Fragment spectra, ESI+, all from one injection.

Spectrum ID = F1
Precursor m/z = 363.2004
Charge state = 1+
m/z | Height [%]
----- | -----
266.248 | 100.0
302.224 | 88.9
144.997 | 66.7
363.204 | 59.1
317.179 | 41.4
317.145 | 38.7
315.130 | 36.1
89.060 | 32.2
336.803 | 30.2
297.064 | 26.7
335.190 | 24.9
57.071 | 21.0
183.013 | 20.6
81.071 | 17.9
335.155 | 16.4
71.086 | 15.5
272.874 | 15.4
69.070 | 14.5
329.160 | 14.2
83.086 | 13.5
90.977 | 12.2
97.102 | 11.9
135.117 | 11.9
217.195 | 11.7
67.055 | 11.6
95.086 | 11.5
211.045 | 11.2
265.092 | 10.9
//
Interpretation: By mass alone: 135.117 C10H15+, 97.102 C7H13+, 95.086 C7H11+, 89.060 C4H9O2+, 83.086 C6H11+, 81.071 C6H9+, 71.086 C5H11+, 69.070 C5H9+, 67.055 C5H7+. Retention 1649 s.

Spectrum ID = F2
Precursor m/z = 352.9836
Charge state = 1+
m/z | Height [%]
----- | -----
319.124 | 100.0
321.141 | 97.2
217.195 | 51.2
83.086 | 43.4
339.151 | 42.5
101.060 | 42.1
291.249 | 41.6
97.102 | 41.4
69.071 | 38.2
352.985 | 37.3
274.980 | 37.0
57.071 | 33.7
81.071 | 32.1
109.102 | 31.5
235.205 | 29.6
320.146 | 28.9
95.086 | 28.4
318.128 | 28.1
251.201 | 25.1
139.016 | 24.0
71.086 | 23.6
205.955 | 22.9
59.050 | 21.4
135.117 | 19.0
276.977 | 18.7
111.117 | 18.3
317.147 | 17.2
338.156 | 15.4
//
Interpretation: By mass alone: 135.117 C10H15+, 111.117 C8H15+, 109.102 C8H13+, 101.060 C5H9O2+, 97.102 C7H13+, 95.086 C7H11+, 83.086 C6H11+, 81.071 C6H9+, 71.086 C5H11+, 69.071 C5H9+. Retention 1649 s.

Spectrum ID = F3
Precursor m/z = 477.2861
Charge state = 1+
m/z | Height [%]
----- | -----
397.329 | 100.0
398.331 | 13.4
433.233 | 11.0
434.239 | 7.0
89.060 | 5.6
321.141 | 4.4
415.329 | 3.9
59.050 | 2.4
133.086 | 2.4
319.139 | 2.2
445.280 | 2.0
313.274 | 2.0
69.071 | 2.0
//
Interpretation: Ion formula probably C22H46NaO7S+. This scan alone may not settle the call. Retention 1649 s.

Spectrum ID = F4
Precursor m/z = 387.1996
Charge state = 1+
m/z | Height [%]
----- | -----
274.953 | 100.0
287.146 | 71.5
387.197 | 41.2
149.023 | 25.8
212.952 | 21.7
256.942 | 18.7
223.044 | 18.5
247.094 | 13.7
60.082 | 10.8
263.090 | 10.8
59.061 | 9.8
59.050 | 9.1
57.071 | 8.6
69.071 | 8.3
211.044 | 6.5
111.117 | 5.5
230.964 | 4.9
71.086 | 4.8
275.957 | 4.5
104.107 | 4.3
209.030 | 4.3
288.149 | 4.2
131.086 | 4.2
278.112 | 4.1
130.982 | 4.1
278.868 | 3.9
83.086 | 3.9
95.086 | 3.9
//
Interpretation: By mass alone: 149.023 C8H5O3+, 111.117 C8H15+, 69.071 C5H9+. Retention 1649 s.

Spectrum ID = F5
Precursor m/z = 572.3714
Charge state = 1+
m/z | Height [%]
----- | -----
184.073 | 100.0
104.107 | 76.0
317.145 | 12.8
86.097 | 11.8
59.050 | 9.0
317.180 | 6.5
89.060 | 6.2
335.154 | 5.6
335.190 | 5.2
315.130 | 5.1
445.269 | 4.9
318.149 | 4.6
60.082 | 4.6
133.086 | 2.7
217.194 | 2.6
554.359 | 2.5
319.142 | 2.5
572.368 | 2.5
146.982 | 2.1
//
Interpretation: Probably LPC 22:4, C30H54NO7P, as [M+H]+. Retention 1649 s.
Annotated peaks: 59.050 C3H7O+; 60.082 C3H10N+; 86.097 C5H12N+; 104.107 C5H14NO+; 184.073 C5H15NO4P+; 572.368 C30H55NO7P+ precursor

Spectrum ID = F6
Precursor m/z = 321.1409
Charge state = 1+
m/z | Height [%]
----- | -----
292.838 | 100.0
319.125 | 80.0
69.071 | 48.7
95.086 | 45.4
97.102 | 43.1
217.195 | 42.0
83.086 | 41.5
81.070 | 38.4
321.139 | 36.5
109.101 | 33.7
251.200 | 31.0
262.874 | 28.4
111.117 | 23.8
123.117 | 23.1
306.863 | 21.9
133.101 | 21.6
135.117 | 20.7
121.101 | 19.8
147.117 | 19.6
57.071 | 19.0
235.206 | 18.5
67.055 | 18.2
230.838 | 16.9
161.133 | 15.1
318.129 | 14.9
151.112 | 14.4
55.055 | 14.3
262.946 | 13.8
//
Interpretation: By mass alone: 151.112 C10H15O+, 135.117 C10H15+, 133.101 C10H13+, 123.117 C9H15+, 121.101 C9H13+, 111.117 C8H15+, 109.101 C8H13+, 97.102 C7H13+, 95.086 C7H11+, 83.086 C6H11+, 81.070 C6H9+, 69.071 C5H9+, 67.055 C5H7+. Retention 1650 s.

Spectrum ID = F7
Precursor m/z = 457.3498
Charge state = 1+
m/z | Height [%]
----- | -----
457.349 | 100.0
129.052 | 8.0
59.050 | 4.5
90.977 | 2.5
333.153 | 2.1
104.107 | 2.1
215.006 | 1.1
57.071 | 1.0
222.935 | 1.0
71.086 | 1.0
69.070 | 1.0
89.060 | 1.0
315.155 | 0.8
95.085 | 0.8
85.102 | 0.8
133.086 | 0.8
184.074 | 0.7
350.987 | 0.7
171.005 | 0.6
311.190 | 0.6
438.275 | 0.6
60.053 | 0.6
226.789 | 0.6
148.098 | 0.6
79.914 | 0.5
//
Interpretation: By mass alone: 133.086 C6H13O3+, 104.107 C5H14NO+, 95.085 C7H11+, 89.060 C4H9O2+, 85.102 C6H13+, 71.086 C5H11+, 69.070 C5H9+, 57.071 C4H9+. Retention 1650 s.

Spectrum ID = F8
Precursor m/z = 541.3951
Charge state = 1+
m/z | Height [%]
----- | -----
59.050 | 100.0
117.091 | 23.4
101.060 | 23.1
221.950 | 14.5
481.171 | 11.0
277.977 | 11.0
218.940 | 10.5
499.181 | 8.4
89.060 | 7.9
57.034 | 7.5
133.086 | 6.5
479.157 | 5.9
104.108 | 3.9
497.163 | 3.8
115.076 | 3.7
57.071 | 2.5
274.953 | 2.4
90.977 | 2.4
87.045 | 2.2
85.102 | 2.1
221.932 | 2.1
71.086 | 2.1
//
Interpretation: Likely PPG (9), CC(O)COC(C)COC(C)COC(C)COC(C)COC(C)COC(C)COC(C)COC(C)CO or a close isomer (C27H56O10, [M+H]+). Retention 1650 s.
Annotated peaks: 57.034 C3H5O+; 59.050 C3H7O+; 89.060 C4H9O2+; 101.060 C5H9O2+; 117.091 C6H13O2+; 133.086 C6H13O3+
Ranked candidates for C27H56O10 [M+H]+: PPG (9), CC(O)COC(C)COC(C)COC(C)COC(C)COC(C)COC(C)COC(C)COC(C)CO (50%); something else (50%)

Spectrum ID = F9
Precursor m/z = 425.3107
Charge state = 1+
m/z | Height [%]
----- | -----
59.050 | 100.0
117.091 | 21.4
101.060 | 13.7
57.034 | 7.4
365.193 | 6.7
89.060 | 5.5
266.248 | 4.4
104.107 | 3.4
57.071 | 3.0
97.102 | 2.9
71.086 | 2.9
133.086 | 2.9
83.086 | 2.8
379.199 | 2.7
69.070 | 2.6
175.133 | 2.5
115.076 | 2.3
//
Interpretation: Likely PPG (7), CC(O)COC(C)COC(C)COC(C)COC(C)COC(C)COC(C)CO (C21H44O8, [M+H]+). Class: Organooxygen compounds. Retention 1651 s.
Annotated peaks: 57.034 C3H5O+; 59.050 C3H7O+; 89.060 C4H9O2+ (piece *COC(C)CO); 101.060 C5H9O2+; 117.091 C6H13O2+
Ranked candidates for C21H44O8 [M+H]+: PPG (7), CC(O)COC(C)COC(C)COC(C)COC(C)COC(C)COC(C)CO (71%); something else (29%)

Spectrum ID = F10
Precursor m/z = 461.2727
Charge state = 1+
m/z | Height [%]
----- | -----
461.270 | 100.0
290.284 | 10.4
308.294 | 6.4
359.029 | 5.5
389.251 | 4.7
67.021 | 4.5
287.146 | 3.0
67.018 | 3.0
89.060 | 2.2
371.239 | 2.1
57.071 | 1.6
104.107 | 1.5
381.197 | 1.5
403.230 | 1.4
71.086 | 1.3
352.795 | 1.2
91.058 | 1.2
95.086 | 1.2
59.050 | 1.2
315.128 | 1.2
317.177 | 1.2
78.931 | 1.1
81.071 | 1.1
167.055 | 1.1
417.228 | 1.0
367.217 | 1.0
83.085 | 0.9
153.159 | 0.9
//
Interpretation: By mass alone: 104.107 C5H14NO+, 95.086 C7H11+, 89.060 C4H9O2+, 83.085 C6H11+, 81.071 C6H9+, 71.086 C5H11+, 67.018 C4H3O+, 59.050 C3H7O+, 57.071 C4H9+. Retention 1652 s.

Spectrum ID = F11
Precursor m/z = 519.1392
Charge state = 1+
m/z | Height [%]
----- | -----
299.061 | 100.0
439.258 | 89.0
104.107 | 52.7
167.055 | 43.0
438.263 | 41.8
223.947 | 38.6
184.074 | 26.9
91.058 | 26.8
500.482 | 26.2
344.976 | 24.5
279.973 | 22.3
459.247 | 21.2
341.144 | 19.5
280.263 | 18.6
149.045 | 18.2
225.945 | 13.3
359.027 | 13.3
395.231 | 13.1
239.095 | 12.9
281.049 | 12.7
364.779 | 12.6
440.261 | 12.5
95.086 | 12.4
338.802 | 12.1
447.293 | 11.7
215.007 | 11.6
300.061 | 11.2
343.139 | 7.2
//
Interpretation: By mass alone: 104.107 C5H14NO+, 95.086 C7H11+. Retention 1653 s.

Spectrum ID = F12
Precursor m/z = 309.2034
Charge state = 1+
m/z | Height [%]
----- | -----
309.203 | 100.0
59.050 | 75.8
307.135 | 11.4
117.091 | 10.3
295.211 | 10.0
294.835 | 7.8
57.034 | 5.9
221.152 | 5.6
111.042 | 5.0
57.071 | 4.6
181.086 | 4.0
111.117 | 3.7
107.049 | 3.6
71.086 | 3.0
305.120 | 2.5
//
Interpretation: [M+Na]+ of C16H30O4; best candidate, uncertain: 2,2,4-Trimethyl-1,3-pentadienol diisobutyrate, CC(C)C(=O)OCC(C)(C)C(OC(=O)C(C)C)C(C)C. Retention 1653 s.
Annotated peaks: 57.034 C3H5O+; 57.071 C4H9+; 59.050 C3H7O+; 71.086 C5H11+; 107.049 C7H7O+; 111.042 C4H8NaO2+ loss of C12H22O2; 111.117 C8H15+ loss of C8H15NaO4; 117.091 C6H13O2+ loss of C10H17NaO2; 221.152 C12H22NaO2+ loss of C4H8O2; 309.203 C16H30NaO4+ precursor
Ranked candidates for C16H30O4 [M+Na]+: 2,2,4-Trimethyl-1,3-pentadienol diisobutyrate, CC(C)C(=O)OCC(C)(C)C(OC(=O)C(C)C)C(C)C (52%); something else (48%)

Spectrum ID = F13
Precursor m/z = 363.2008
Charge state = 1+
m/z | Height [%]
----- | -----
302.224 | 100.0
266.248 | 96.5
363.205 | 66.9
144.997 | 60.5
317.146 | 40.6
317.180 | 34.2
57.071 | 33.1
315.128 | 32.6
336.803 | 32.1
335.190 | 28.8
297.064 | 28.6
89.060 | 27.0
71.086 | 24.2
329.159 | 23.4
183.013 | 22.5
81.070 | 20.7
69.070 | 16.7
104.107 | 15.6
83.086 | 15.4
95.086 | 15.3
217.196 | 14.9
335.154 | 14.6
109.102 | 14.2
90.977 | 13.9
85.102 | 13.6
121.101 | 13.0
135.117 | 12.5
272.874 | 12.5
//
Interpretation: By mass alone: 135.117 C10H15+, 121.101 C9H13+, 109.102 C8H13+, 104.107 C5H14NO+, 95.086 C7H11+, 89.060 C4H9O2+, 85.102 C6H13+, 83.086 C6H11+, 81.070 C6H9+, 71.086 C5H11+, 69.070 C5H9+. Retention 1654 s.

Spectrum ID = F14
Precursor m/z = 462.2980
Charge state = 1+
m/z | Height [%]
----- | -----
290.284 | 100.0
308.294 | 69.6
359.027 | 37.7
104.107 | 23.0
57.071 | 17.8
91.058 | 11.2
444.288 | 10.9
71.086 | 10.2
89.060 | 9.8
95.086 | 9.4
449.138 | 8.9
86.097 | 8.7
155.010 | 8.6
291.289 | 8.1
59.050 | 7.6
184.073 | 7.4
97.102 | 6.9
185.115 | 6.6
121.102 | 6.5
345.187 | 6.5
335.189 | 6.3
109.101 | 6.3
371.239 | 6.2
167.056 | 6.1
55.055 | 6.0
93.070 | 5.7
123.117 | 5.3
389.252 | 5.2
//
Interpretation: Ion formula probably C23H45NO6P+. Retention 1655 s.
Annotated peaks: 55.055 C4H7+; 57.071 C4H9+; 59.050 C3H7O+; 71.086 C5H11+; 86.097 C5H12N+; 93.070 C7H9+; 95.086 C7H11+; 97.102 C7H13+; 104.107 C5H14NO+; 109.101 C8H13+; 121.102 C9H13+; 123.117 C9H15+; 155.010 C3H8O5P+; 184.073 C5H15NO4P+; 290.284 C20H36N+ loss of C3H9O6P; 444.288 C23H43NO5P+ loss of H2O

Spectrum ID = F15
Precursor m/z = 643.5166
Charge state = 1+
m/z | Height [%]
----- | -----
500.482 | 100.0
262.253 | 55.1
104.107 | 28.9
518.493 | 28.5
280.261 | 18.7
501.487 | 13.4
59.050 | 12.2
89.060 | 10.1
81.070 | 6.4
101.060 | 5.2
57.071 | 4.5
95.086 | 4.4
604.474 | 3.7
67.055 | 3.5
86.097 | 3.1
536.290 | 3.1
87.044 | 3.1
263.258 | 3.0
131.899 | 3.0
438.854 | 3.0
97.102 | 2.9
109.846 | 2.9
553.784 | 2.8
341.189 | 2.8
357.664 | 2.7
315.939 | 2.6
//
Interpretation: Tentatively CCCCCCCCCC=CCCC=CC(O)C(COP(=O)(O)CCN)NC(=O)CCCCCCCCCCCCCCC or a related isomer (C36H71N2O5P, [M+H]+). Retention 1655 s.
Annotated peaks: 57.071 C4H9+; 59.050 C3H7O+; 81.070 C6H9+; 95.086 C7H11+; 101.060 C5H9O2+; 104.107 C5H14NO+; 500.482 C34H62NO+ loss of C2H10NO4P; 518.493 C34H64NO2+ loss of C2H8NO3P
Ranked candidates for C36H71N2O5P [M+H]+: CCCCCCCCCC=CCCC=CC(O)C(COP(=O)(O)CCN)NC(=O)CCCCCCCCCCCCCCC (37%); something else (63%)

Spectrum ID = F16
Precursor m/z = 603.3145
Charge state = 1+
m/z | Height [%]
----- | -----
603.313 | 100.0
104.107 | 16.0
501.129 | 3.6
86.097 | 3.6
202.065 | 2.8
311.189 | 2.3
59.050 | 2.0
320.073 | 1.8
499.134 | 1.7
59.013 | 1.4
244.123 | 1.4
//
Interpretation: By mass alone: 104.107 C5H14NO+, 86.097 C5H12N+, 59.050 C3H7O+, 59.013 C2H3O2+. Retention 1655 s.

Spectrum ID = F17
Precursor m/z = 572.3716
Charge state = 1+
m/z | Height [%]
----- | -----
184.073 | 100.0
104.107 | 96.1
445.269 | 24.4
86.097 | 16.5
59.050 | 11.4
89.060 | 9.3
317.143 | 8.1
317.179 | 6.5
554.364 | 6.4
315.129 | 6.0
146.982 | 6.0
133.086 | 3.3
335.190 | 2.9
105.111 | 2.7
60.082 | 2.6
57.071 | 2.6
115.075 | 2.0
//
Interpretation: Probably LPC 22:4, C30H54NO7P, as [M+H]+. Retention 1656 s.
Annotated peaks: 59.050 C3H7O+; 86.097 C5H12N+; 104.107 C5H14NO+; 184.073 C5H15NO4P+

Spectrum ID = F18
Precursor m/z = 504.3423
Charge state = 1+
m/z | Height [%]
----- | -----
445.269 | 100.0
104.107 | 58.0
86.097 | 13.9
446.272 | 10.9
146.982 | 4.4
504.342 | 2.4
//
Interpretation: Tentatively the lipid LPC O-16:0 (C24H52NO6P, [M+Na]+). Retention 1657 s.
Annotated peaks: 86.097 C5H12N+; 104.107 C5H14NO+; 146.982 C2H5NaO4P+; 445.269 C21H43NaO6P+ loss of C3H9N; 504.342 C24H52NNaO6P+ precursor

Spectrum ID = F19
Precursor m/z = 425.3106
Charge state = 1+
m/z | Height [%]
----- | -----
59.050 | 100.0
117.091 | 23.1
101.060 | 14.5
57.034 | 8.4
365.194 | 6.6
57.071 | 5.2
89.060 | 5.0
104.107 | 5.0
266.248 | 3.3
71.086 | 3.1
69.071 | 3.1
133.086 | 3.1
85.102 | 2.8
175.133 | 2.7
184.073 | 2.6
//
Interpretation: Likely PPG (7), CC(O)COC(C)COC(C)COC(C)COC(C)COC(C)COC(C)CO (C21H44O8, [M+H]+). Retention 1657 s.
Annotated peaks: 57.034 C3H5O+; 57.071 C4H9+; 59.050 C3H7O+; 89.060 C4H9O2+ (piece *COC(C)CO); 101.060 C5H9O2+; 117.091 C6H13O2+
Ranked candidates for C21H44O8 [M+H]+: PPG (7), CC(O)COC(C)COC(C)COC(C)COC(C)COC(C)COC(C)CO (71%); something else (29%)

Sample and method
Species: Bathymodiolus childressi
Acquired on: Q Exactive
Preparation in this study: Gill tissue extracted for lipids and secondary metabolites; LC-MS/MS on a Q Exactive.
Sample metadata: material: gill tissue
Dataset: Bathymodiolus comp
